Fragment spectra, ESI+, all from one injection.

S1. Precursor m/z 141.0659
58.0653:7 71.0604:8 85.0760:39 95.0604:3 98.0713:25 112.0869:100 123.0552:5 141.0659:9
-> Likely formula C6H8N2O2 ([M+H]+, ion C6H9N2O2+). It comes off at 2.2 min.

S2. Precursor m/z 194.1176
50.9668:1 58.0653:11[C3H8N+] 70.0652:1 88.0757:1[C4H10NO+] 132.1020:3 135.0441:30[C8H7O2+ (loss of C3H9N)] 152.1179:1 190.9414:1 194.1177:100[C11H16NO2+ precursor]
-> [M]+ of C11H16NO2; best candidate, uncertain: (3-carboxyphenyl)methyl-trimethylazanium, C[N+](C)(C)Cc1cccc(C(=O)O)c1. Confidence 0.53. It comes off at 2.2 min.
Possible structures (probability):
  (3-carboxyphenyl)methyl-trimethylazanium, C[N+](C)(C)Cc1cccc(C(=O)O)c1 as [M]+, p=53%
  (4-carboxyphenyl)methyl-trimethylazanium, C[N+](C)(C)Cc1ccc(C(=O)O)cc1 as [M]+, p=19%
  1,3-Benzodioxolylbutanamine, CCC(N)Cc1ccc2c(c1)OCO2 as [M+H]+, p=6%
  not listed, p=22%

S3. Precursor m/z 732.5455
51.9854:5 87.0441:7[C4H7O2+] 89.0597:100[C4H9O2+] 130.0861:6 133.0858:66[C6H13O3+] 177.1123:12[C8H17O4+] 188.1018:5 211.8038:7 251.2654:5 277.7992:6 300.0031:5 303.2050:12 303.2258:21 313.1290:6[C15H21O7+] 328.1818:6 496.2346:6 506.2349:6 553.0392:6
-> Tentatively CCCCCCCCCCCCOCCOCCOCCOCCOCCOCCOCCOCCOCCOCCOCCOCCO or a related isomer (C36H74O13, [M+NH4]+). Likely class: Organooxygen compounds. Confidence 0.52. It comes off at 2.2 min.
Possible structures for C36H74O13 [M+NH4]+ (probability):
  CCCCCCCCCCCCOCCOCCOCCOCCOCCOCCOCCOCCOCCOCCOCCOCCO, p=33%
  CCCCCCCCCCCCC(O)COCCOCCOCCOCCOCCOCCOCCOCCOCCOCCOCCO, p=3%
  not listed, p=64%

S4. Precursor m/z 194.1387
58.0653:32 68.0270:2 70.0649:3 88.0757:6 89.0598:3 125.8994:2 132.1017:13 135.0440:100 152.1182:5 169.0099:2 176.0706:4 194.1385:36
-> The ion is C8H20NO4+. It comes off at 2.3 min.

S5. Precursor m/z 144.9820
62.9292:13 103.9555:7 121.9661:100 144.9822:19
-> Likely inorganic or metal-containing ion. Confidence 0.80. It comes off at 2.3 min.

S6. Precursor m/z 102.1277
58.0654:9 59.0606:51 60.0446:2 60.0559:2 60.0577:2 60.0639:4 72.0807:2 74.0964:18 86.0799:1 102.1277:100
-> The ion is C6H16N+. It comes off at 2.3 min.

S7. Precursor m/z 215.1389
60.9275:3 96.9218:8 98.9189:6 114.0913:6[C6H12NO+] 123.0914:3[C7H11N2+ (loss of C3H8O3)] 137.1073:10[C8H13N2+ (loss of C2H6O3)] 146.0404:3 151.1227:3[C9H15N2+ (loss of CH2O2 + H2O)] 167.1181:4[C9H15N2O+ (loss of CH4O2)] 179.1178:5[C10H15N2O+ (loss of 2 H2O)] 197.1285:13[C10H17N2O2+ (loss of H2O)] 215.1390:100[C10H19N2O3+ precursor]
-> [M+H]+ of C10H18N2O3; best candidate, uncertain: Dethiobiotin, CC1NC(=O)NC1CCCCCC(=O)O. Confidence 0.52. It comes off at 2.3 min.
Possible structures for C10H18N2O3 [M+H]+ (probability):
  Dethiobiotin, CC1NC(=O)NC1CCCCCC(=O)O, p=52%
  not listed, p=48%

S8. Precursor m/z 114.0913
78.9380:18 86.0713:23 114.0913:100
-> The ion is C6H12NO+. A better scan would help confirm this. It comes off at 2.3 min.

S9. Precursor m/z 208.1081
72.9959:7 84.9597:14 124.0870:25[C6H10N3+ (loss of C4H4O2)] 125.0903:8 125.9861:8 148.0871:8[C8H10N3+ (loss of C2H4O2)] 149.0597:10[C9H9O2+ (loss of CH5N3)] 149.0708:20[C8H9N2O+ (loss of C2H5NO)] 149.0906:7 150.0662:100[C7H8N3O+ (loss of C3H6O)] 151.0177:9 165.1135:16 166.0976:65[C8H12N3O+ (loss of C2H2O)] 166.1098:10 166.1168:56 167.0814:9[C8H11N2O2+ (loss of C2H3N)] 167.1006:13 208.1080:70[C10H14N3O2+ precursor]
-> Likely formula C10H13N3O2 ([M+H]+, ion C10H14N3O2+). Confidence 0.74. It comes off at 2.3 min.
Possible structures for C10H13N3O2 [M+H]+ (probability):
  N-(3,4-diaminophenyl)-3-oxobutanamide, CC(=O)CC(=O)Nc1ccc(N)c(N)c1, p=9%
  N-(3-acetamido-5-aminophenyl)acetamide, CC(=O)Nc1cc(N)cc(NC(C)=O)c1, p=5%
  not listed, p=86%

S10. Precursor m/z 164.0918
73.0284:24[C3H5O2+ (loss of C3H9NO2)] 99.1295:6 100.0755:7[C5H10NO+ (loss of CH2O2 + H2O)] 146.0813:9[C6H12NO3+ (loss of H2O)] 164.0918:100[C6H14NO4+ precursor]
-> Likely formula C6H13NO4 ([M+H]+, ion C6H14NO4+). Confidence 0.90. It comes off at 2.3 min.

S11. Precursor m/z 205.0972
144.0803:8[C10H10N+ (loss of CH3NO2)] 146.0601:37[C9H8NO+ (loss of C2H5NO)] 159.0916:14[C10H11N2+ tryptophan immonium] 188.0708:100[C11H10NO2+ (loss of NH3)] 205.0976:12[C11H13N2O2+ precursor]
-> [M+H]+ of C11H12N2O2, probably Tryptophan, NC(Cc1c[nH]c2ccccc12)C(=O)O. Likely class: Indoles and derivatives. Confidence 0.83. It comes off at 2.4 min.
Possible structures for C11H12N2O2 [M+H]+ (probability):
  Tryptophan, NC(Cc1c[nH]c2ccccc12)C(=O)O, p=83%
  not listed, p=17%

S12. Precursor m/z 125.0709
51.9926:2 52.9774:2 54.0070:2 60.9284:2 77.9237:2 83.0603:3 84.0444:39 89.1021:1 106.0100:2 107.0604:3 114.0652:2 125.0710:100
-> Ranked ion formulas (unconfirmed): C6H9N2O+, score 0.89. Assuming C6H9N2O+: peaks explained: 107.0604 C6H7N2+, 84.0444 C4H6NO+, 83.0603 C4H7N2+. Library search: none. It comes off at 2.4 min.

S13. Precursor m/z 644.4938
57.0702:3 68.0509:2 87.0440:7[C4H7O2+] 89.0598:100[C4H9O2+] 130.0865:3 133.0860:69[C6H13O3+] 177.1123:13[C8H17O4+] 190.9945:2 192.0778:3 212.2571:3 247.9751:2 252.3089:3 284.1163:2 303.2102:5[C23H27+] 303.2273:3 319.0697:2 333.9981:3 541.1613:2
-> Likely formula C32H66O11 ([M+NH4]+, ion C32H70NO11+). Likely class: Organooxygen compounds. Confidence 0.86. It comes off at 2.4 min.
Possible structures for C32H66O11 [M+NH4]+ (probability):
  CCCCCCCCCCCCOCCOCCOCCOCCOCCOCCOCCOCCOCCOCCO, p=20%
  CC(C)CC(C)CC(CC(C)C)OCCOCCOCCOCCOCCOCCOCCOCCOCCOCCO, p=6%
  CCCCCCCCCCC(C)OCCOCCOCCOCCOCCOCCOCCOCCOCCOCCO (in silico), p=4%
  not listed, p=70%

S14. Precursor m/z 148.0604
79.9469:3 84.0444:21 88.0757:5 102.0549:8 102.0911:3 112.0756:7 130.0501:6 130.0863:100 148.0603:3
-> The ion is C5H10NO4+. Possibly formed in the source. Some main peaks are unassigned, so the spectrum may be mixed. It comes off at 2.4 min.

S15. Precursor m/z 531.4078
57.0701:17[C4H9+] 69.0699:7[C5H9+] 71.0856:18[C5H11+] 73.0284:28[C3H5O2+] 77.8835:4 85.1013:14[C6H13+] 94.9208:4 105.0005:100[C3H5O2S+] 116.8559:4 122.9602:5 123.0111:5[C3H7O3S+] 158.1324:5 170.2149:6 316.0163:4 524.7511:5
-> Likely CCCCCCCCCCCCOC(=O)CCSCCC(=O)OCCCCCCC(O)CCCCC or a close isomer (C30H58O5S, [M+H]+). Likely class: Carboxylic acids and derivatives. Confidence 0.83. It comes off at 2.5 min.
Possible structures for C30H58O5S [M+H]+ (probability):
  Didodecyl 3,3'-sulphinylbispropionate, CCCCCCCCCCCCOC(=O)CC[S+]([O-])CCC(=O)OCCCCCCCCCCCC, p=30%
  CCCCCCCCCCCCOC(=O)CCSCCC(=O)OCCCCCCC(O)CCCCC, p=5%
  CCCCCCCCCCCCOC(=O)CCSCC(O)C(=O)OCCCCCCCCCCCC, p=4%
  CC(C)CCCCCCCCCOC(=O)CC[S+]([O-])CCC(=O)OCCCCCCCCCC(C)C (in silico), p=3%
  CCCCCCCCCCCCOC(=O)CCSCCC(=O)OCCCCCCCCCCCCO (in silico), p=3%
  not listed, p=55%

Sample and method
Organism: Komagataella phaffii
MS platform: Q Exactive HF
Method: HILIC BEH Amide, positive mode, ddMS2, Q Exactive HF
Carbon isotope: 12C (unlabelled)
Title: Komagataella phaffii metabolites BEH Amide 10mM HCOONH4 15min
